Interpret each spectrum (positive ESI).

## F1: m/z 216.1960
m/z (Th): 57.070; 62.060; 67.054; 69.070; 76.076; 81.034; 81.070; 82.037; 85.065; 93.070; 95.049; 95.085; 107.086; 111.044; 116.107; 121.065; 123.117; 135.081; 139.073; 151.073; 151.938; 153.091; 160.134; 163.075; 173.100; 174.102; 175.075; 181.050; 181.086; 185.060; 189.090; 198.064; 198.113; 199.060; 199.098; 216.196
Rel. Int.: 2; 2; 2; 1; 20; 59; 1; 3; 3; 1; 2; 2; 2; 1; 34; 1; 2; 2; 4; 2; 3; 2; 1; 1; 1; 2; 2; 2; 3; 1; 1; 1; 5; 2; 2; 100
ann: -; -; -; -; C3H10NO+ (C9H16O lost); C5H5O+ (C7H21NO lost); -; -; C5H9O+ (C7H17NO lost); -; -; -; -; -; C6H14NO+ (C6H12O lost); -; -; -; -; -; -; -; -; -; -; -; -; -; -; -; -; -; -; -; -; C12H26NO2+ (precursor)
Interpretation: Likely formula C12H25NO2 ([M+H]+, ion C12H26NO2+). Confidence 0.75. RT = 0.6 min

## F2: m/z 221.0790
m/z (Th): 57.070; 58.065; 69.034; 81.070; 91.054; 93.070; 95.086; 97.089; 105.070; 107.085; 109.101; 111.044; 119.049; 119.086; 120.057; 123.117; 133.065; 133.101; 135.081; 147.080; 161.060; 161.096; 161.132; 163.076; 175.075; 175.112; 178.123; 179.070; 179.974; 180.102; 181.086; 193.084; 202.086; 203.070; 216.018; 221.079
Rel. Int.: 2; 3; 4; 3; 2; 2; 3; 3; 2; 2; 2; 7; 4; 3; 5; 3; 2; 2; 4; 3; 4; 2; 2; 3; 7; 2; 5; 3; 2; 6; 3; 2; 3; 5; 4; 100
ann: C4H9+ (C6H5NaO4 lost); -; C4H5O+ (C6H9NaO3 lost); C6H9+ (C4H5NaO4 lost); C7H7+ (C3H7NaO4 lost); C7H9+ (C3H5NaO4 lost); C7H11+ (C3H3NaO4 lost); -; C8H9+ (C2H5NaO4 lost); C8H11+ (C2H3NaO4 lost); C8H13+ (C2HNaO4 lost); C6H7O2+ (C4H7NaO2 lost); C8H7O+ (C2H7NaO3 lost); C9H11+ (CH3NaO4 lost); C8H8O+•; -; C9H9O+ (CH5NaO3 lost); -; C9H11O+ (CH3NaO3 lost); C10H11O+ (H3NaO3 lost); C10H9O2+ (H5NaO2 lost); -; -; C10H11O2+ (H3NaO2 lost); -; -; -; C10H11O3+ (H3NaO lost); -; -; C10H13O3+ (HNaO lost); C9H14NaO3+ (CO lost); -; -; -; C10H14NaO4+ (precursor)
Interpretation: Ion formula probably C10H14NaO4+. A better scan would help confirm this. Confidence 0.62. RT = 0.7 min

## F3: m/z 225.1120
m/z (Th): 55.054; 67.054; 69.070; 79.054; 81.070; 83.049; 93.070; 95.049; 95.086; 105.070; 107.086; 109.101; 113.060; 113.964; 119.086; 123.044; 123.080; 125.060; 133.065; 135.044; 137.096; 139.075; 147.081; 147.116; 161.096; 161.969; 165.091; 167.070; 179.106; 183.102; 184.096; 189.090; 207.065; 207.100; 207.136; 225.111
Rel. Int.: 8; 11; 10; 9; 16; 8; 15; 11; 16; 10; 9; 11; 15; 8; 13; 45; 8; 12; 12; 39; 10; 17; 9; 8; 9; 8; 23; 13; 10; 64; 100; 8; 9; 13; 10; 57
ann: C4H7+ (C8H10O4 lost); C5H7+ (C7H10O4 lost); C5H9+ (C7H8O4 lost); C6H7+ (C6H10O4 lost); C6H9+ (C6H8O4 lost); C5H7O+ (C7H10O3 lost); C7H9+ (C5H8O4 lost); C6H7O+ (C6H10O3 lost); C7H11+ (C5H6O4 lost); C8H9+ (C4H8O4 lost); C8H11+ (C4H6O4 lost); C8H13+ (C4H4O4 lost); C6H9O2+ (C6H8O2 lost); -; C9H11+ (C3H6O4 lost); C7H7O2+ (C5H10O2 lost); C8H11O+ (C4H6O3 lost); C7H9O2+ (C5H8O2 lost); C9H9O+ (C3H8O3 lost); C8H7O2+ (C4H10O2 lost); C9H13O+ (C3H4O3 lost); C8H11O2+ (C4H6O2 lost); C10H11O+ (C2H6O3 lost); C11H15+ (CH2O4 lost); C11H13O+ (CH2O2 + H2O lost); -; C10H13O2+ (C2H4O2 lost); C9H11O3+ (C3H6O lost); C11H15O2+ (CH2O2 lost); C10H15O3+ (C2H2O lost); -; C12H13O2+ (2 H2O lost); -; -; -; C12H17O4+ (precursor)
Interpretation: Likely formula C12H16O4 ([M+H]+, ion C12H17O4+). Confidence 0.95. RT = 0.7 min

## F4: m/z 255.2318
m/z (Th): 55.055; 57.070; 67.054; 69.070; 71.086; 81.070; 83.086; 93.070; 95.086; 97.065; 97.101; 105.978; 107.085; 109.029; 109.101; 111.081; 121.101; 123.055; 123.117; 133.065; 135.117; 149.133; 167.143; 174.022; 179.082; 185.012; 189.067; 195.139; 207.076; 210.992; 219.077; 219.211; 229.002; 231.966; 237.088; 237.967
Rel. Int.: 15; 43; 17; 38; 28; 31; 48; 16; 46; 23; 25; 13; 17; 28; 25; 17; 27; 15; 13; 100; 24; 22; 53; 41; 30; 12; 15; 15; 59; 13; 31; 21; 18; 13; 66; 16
ann: C4H7+; C4H9+ (C12H22O2 lost); C5H7+ (C11H24O2 lost); C5H9+ (C11H22O2 lost); C5H11+ (C11H20O2 lost); C6H9+ (C10H22O2 lost); C6H11+ (C10H20O2 lost); C7H9+ (C9H22O2 lost); C7H11+ (C9H20O2 lost); C6H9O+ (C10H22O lost); C7H13+ (C9H18O2 lost); -; C8H11+ (C8H20O2 lost); -; C8H13+ (C8H18O2 lost); C7H11O+ (C9H20O lost); C9H13+ (C7H18O2 lost); -; C9H15+ (C7H16O2 lost); -; C10H15+ (C6H16O2 lost); -; C11H19O+ (C5H12O lost); -; -; -; -; -; -; -; -; C16H27+ (2 H2O lost); -; -; -; -
Interpretation: The ion is C16H31O2+. Confidence 1.00. RT = 0.7 min

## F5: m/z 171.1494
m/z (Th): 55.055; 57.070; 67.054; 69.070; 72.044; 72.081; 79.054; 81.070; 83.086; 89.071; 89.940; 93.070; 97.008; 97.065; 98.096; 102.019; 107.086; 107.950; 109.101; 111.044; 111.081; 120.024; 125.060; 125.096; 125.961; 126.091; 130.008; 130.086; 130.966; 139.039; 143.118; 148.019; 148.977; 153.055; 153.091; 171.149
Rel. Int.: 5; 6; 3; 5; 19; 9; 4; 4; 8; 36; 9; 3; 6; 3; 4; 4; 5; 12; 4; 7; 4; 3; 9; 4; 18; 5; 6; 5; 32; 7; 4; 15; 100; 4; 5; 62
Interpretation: Ion formula probably C9H19N2O+. Some main peaks are unassigned, so the spectrum may be mixed. RT = 0.7 min

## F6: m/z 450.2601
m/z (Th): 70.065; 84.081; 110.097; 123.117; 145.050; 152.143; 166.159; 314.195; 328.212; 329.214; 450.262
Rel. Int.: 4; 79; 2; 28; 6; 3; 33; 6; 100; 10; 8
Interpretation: Ranked ion formulas (unconfirmed): C23H36N3O6+ 0.69. The first would be C23H35N3O6 as [M+H]+. Assuming C23H36N3O6+: main product ions: 328.212 C17H30NO5+, 314.195 C16H28NO5+, 166.159 C11H20N+, 145.050 C6H9O4+, 123.117 C9H15+, 84.081 C5H10N+, 70.065 C4H8N+. RT = 0.7 min

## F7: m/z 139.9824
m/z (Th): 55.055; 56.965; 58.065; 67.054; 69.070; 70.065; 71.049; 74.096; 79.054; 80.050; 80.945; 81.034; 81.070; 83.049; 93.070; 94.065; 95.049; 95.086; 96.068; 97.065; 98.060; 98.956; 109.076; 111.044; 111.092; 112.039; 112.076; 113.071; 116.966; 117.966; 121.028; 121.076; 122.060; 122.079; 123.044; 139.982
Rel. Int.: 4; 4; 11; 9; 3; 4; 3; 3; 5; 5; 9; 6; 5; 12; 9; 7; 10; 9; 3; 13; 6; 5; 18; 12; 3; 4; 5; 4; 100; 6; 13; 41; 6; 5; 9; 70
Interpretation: No confident match or formula. RT = 0.8 min

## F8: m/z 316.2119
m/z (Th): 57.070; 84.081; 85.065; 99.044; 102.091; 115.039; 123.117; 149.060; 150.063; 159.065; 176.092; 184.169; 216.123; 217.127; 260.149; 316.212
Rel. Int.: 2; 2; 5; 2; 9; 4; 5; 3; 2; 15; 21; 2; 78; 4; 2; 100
ann: -; -; C5H9O+; -; C5H12NO+; C5H7O3+; C9H15+ (C7H15NO5 lost); -; -; C7H11O4+ (C9H19NO lost); C7H14NO4+ (C9H16O lost); -; C10H18NO4+ (C6H12O lost); -; -; C16H30NO5+ (precursor)
Interpretation: [M+H]+ of C16H29NO5; best candidate, uncertain: COC(=O)CCC(=O)OCCN1C(C)(C)CC(O)CC1(C)C. Confidence 0.66. RT = 0.8 min.
Candidates for C16H29NO5 [M+H]+, with the chance of each: 0.66 COC(=O)CCC(=O)OCCN1C(C)(C)CC(O)CC1(C)C; 0.06 C=C(CC(=O)OC)OOCCN1C(C)(C)CC(O)CC1(C)C; 0.03 COC(=O)CCC(=O)OCCN1C(C)(C)CCC(O)C1(C)C; 0.25 something else

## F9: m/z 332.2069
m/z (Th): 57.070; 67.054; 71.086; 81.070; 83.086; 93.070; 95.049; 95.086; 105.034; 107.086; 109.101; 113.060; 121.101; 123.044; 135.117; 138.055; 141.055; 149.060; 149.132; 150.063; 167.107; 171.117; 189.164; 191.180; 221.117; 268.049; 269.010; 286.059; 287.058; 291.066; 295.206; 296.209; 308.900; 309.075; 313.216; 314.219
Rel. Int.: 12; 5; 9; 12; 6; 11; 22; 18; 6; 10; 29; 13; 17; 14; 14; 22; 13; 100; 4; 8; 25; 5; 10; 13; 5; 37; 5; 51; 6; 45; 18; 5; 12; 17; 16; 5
ann: C4H9+; C5H7+; C5H11+; C6H9+; C6H11+; C7H9+; C6H7O+; C7H11+; C7H5O+; C8H11+; C8H13+; C6H9O2+; C9H13+; C7H7O2+; C10H15+ (C6H15NO6 lost); C7H8NO2+ (C9H22O4 lost); C7H9O3+ (C9H21NO3 lost); C9H9O2+ (C7H21NO4 lost); C11H17+ (C5H13NO6 lost); -; C10H15O2+ (C6H15NO4 lost); C13H15+ (C3H15NO6 lost); C14H21+ (C2H9NO6 lost); C14H23+ (C2H7NO6 lost); C13H17O3+ (C3H13NO3 lost); -; -; -; -; -; -; -; -; -; -; -
Interpretation: Ion formula probably C16H30NO6+. A better scan would help confirm this. Confidence 0.79. RT = 0.8 min

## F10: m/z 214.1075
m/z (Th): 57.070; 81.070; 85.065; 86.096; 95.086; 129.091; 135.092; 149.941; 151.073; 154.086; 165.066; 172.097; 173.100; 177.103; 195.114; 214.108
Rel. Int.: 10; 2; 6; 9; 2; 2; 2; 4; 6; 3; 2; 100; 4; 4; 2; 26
ann: C4H9+ (C6H7NO4 lost); -; C5H9O+ (C5H7NO3 lost); C5H12N+ (C5H4O4 lost); -; -; -; -; -; -; -; C8H14NO3+ (C2H2O lost); -; -; -; C10H16NO4+ (precursor)
Interpretation: Likely formula C10H15NO4 ([M+H]+, ion C10H16NO4+). Confidence 0.70. RT = 0.8 min

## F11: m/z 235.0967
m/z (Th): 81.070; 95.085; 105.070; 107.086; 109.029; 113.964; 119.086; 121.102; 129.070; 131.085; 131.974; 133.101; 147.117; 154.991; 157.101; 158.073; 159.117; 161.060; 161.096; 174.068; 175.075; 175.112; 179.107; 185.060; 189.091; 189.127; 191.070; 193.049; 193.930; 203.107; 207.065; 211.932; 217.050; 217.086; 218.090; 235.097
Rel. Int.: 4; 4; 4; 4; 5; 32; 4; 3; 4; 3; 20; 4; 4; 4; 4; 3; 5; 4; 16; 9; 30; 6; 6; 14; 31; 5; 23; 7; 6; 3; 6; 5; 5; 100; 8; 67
ann: C6H9+ (C7H6O4 lost); C7H11+ (C6H4O4 lost); -; -; C6H5O2+ (C7H10O2 lost); -; C9H11+ (C4H4O4 lost); -; -; -; -; -; -; -; C12H13+ (CH2O4 lost); -; -; -; C11H13O+ (C2H2O3 lost); -; C11H11O2+ (C2H4O2 lost); -; C11H15O2+ (C2O2 lost); C12H9O2+ (CH6O2 lost); C12H13O2+ (CH2O2 lost); -; C11H11O3+ (C2H4O lost); C10H9O4+ (C3H6 lost); -; -; C11H11O4+ (C2H4 lost); -; -; C13H13O3+ (H2O lost); -; C13H15O4+ (precursor)
Interpretation: Likely formula C13H14O4 ([M+H]+, ion C13H15O4+). Confidence 0.82. RT = 0.8 min

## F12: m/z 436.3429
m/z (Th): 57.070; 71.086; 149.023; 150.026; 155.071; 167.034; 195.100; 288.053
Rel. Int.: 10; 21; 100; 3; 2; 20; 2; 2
ann: C4H9+; C5H11+; C8H5O3+; -; -; C8H7O4+; -; -
Interpretation: Likely formula C26H42O4 ([M+NH4]+, ion C26H46NO4+). Class: Benzene and substituted derivatives. Confidence 0.92. RT = 0.8 min.
Candidates for C26H42O4 [M+NH4]+, with the chance of each: 0.11 Dinonyl phthalate, CCCCCCCCCOC(=O)c1ccccc1C(=O)OCCCCCCCCC; 0.05 Octyl decyl phthalate, CCCCCCCCCCOC(=O)c1ccccc1C(=O)OCCCCCCCC; 0.04 1-O-heptyl 2-O-undecyl benzene-1,2-dicarboxylate, CCCCCCCCCCCOC(=O)c1ccccc1C(=O)OCCCCCCC; 0.03 bis(2-ethylheptyl) benzene-1,2-dicarboxylate, CCCCCC(CC)COC(=O)c1ccccc1C(=O)OCC(CC)CCCCC; 0.77 something else

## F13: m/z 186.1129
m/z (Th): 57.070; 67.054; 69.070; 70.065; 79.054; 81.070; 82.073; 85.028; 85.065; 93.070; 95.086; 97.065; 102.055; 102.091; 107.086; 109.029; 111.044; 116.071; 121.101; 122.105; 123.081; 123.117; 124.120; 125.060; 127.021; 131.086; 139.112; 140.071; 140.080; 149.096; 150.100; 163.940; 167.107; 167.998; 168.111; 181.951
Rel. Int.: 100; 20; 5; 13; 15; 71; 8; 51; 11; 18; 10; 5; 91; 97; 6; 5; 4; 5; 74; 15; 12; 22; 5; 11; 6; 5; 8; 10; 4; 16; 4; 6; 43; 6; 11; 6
ann: C4H9+ (C5H7NO3 lost); C5H7+ (C4H9NO3 lost); C5H9+ (C4H7NO3 lost); C4H8N+ (C5H8O3 lost); C6H7+ (C3H9NO3 lost); C6H9+ (C3H7NO3 lost); -; C4H5O2+ (C5H11NO lost); C5H9O+ (C4H7NO2 lost); C7H9+ (C2H7NO3 lost); C7H11+ (C2H5NO3 lost); C6H9O+ (C3H7NO2 lost); C4H8NO2+ (C5H8O lost); C5H12NO+ (C4H4O2 lost); C8H11+ (CH5NO3 lost); C6H5O2+ (C3H11NO lost); C6H7O2+ (C3H9NO lost); C5H10NO2+ (C4H6O lost); -; -; C8H11O+ (CH5NO2 lost); -; -; C7H9O2+ (C2H7NO lost); -; -; -; C7H10NO2+ (C2H6O lost); -; -; -; -; -; -; -; -
Interpretation: Likely formula C9H15NO3 ([M+H]+, ion C9H16NO3+). Confidence 0.82. RT = 0.9 min.
Candidates for C9H15NO3 [M+H]+, with the chance of each: 0.07 CC(=O)CC(=O)NC(=O)CC(C)C (in silico); 0.06 2-methyl-N-(3-oxobutanoyl)butanamide, CCC(C)C(=O)NC(=O)CC(C)=O; 0.04 N-(3-oxobutanoyl)pentanamide, CCCCC(=O)NC(=O)CC(C)=O; 0.83 something else

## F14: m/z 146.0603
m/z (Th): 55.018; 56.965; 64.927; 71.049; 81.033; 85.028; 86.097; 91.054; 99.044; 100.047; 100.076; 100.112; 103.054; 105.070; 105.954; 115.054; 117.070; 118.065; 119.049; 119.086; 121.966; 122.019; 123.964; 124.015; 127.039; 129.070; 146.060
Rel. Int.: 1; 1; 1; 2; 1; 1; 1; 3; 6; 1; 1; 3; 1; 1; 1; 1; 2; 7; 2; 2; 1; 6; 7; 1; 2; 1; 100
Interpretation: The ion is C9H8NO+. A better scan would help confirm this. RT = 0.9 min

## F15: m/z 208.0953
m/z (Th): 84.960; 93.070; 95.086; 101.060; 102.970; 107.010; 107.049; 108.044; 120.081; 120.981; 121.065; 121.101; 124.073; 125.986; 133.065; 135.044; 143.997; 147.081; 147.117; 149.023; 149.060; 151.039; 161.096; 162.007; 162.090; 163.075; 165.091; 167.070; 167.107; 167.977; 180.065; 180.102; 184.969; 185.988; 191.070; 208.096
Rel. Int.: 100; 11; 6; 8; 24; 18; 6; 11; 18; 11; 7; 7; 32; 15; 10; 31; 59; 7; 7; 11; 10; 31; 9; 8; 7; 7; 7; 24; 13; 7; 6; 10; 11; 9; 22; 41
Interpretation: Ion formula probably C9H15NNaO3+. This spectrum alone may not be enough to confirm it. RT = 0.9 min

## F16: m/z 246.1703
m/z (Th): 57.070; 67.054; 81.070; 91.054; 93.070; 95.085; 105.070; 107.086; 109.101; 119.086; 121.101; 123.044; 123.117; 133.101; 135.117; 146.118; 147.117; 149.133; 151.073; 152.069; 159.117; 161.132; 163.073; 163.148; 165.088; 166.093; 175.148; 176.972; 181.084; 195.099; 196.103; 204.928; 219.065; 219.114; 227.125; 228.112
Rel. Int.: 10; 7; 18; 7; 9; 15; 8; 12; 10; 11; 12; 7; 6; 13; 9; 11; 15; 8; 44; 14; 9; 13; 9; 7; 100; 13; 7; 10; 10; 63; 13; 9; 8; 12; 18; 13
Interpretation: The ion is C12H24NO4+. A better scan would help confirm this. Some main peaks are unassigned, so the spectrum may be mixed. RT = 0.9 min

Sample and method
MS platform: Q Exactive
Run type: blank
Method: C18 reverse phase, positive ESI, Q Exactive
Data set: Chemical and Genetic Fungal Diversity
